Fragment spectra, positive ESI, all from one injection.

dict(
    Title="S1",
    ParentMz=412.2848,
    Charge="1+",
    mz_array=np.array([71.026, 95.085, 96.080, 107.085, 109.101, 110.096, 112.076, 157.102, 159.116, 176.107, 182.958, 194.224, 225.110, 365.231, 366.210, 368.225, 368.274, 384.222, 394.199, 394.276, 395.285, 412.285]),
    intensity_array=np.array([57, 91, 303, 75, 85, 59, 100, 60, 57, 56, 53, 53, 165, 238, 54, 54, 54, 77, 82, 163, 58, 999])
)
The ion is C26H38NO3+. A better scan would help confirm this. It comes off at 8.2 min.

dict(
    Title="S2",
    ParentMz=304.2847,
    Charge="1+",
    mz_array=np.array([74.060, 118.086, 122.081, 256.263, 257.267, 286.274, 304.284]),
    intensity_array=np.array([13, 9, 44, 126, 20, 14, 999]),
    label=["C3H8NO+", "C5H12NO2+ loss of C12H26O", "C4H12NO3+ loss of C13H26", "C16H34NO+ loss of CH4O2", "", "C17H36NO2+ loss of H2O", "precursor"]
)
[M+H]+ of C17H37NO3; a weak lead is N,N-bis(2-hydroxyethyl)tridecan-1-amine oxide, CCCCCCCCCCCCC[N+]([O-])(CCO)CCO or something close to it. It comes off at 8.0 min.
Candidates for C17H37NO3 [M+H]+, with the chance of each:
- N,N-bis(2-hydroxyethyl)tridecan-1-amine oxide, CCCCCCCCCCCCC[N+]([O-])(CCO)CCO: 0.69
- not listed: 0.31

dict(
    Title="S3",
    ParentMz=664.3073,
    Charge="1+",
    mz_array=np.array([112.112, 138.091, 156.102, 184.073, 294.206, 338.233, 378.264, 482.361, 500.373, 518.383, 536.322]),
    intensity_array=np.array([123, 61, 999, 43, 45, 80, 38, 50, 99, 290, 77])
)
Low-mass fragments fit 156.102 C8H14NO2+, 138.091 C8H12NO+, 112.112 C7H14N+. No confident formula. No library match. It comes off at 8.2 min.

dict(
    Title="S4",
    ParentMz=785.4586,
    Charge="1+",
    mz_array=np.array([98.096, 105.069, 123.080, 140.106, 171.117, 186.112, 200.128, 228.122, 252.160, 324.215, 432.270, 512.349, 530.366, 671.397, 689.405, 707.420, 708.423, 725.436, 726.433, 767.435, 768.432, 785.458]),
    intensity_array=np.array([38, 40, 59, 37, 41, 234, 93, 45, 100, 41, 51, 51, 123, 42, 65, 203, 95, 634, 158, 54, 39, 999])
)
Losses from the precursor: C2H4O2 to 725.436. Low-mass fragments fit 140.106 C8H14NO+, 123.080 C8H11O+, 105.069 C8H9+, 98.096 C6H12N+. No confident formula. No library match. It comes off at 8.0 min.

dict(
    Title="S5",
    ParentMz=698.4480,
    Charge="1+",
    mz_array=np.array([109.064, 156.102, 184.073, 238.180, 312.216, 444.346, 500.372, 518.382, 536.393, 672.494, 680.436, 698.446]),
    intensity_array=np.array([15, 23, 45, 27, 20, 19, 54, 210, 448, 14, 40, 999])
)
Losses from the precursor: C6H10O5 to 536.393, C6H12O6 to 518.382. Formula candidates: C37H64NO11+ (score 0.89, explains 77%). If C37H64NO11+: fragments: 680.436 C37H62NO10+, 536.393 C31H54NO6+, 518.382 C31H52NO5+, 500.372 C31H50NO4+, 444.346 C28H46NO3+, 312.216 C17H30NO4+, 238.180 C14H24NO2+, 156.102 C8H14NO2+. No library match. It comes off at 8.1 min.

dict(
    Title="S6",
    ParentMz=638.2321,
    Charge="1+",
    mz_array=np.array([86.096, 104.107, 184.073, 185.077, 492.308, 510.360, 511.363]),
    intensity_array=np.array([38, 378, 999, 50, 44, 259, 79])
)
Low-mass fragments fit 104.107 C5H14NO+. Formula candidates: C30H37N3NaO11+ (score 0.23, explains 63%). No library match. It comes off at 8.1 min.

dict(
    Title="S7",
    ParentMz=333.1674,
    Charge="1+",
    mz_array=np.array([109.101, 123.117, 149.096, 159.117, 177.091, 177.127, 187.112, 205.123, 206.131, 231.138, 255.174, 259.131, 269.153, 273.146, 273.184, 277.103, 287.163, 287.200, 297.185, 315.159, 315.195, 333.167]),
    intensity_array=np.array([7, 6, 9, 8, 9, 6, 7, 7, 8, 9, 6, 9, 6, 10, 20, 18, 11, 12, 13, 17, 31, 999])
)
Ion formula probably C17H26NaO5+. This ion alone may not settle the call. It comes off at 8.1 min.

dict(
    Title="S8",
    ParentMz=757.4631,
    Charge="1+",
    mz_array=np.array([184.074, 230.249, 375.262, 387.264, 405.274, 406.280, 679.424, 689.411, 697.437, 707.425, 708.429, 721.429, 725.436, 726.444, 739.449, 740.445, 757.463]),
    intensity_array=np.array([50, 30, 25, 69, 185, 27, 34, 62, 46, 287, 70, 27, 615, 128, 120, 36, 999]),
    label=["", "", "", "C23H35N2O3+", "C23H37N2O4+", "", "", "C38H59NO10+•", "", "C41H59N2O8+ loss of CH6O2", "", "", "C41H61N2O9+ loss of CH4O", "C41H62N2O9+•", "C42H63N2O9+ loss of H2O", "", "precursor"]
)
Ion formula probably C42H65N2O10+. A better scan would help confirm this. It comes off at 7.9 min.

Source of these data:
Source given for the study: environmental samples
Instrument: LTQ Orbitrap Elite
Material: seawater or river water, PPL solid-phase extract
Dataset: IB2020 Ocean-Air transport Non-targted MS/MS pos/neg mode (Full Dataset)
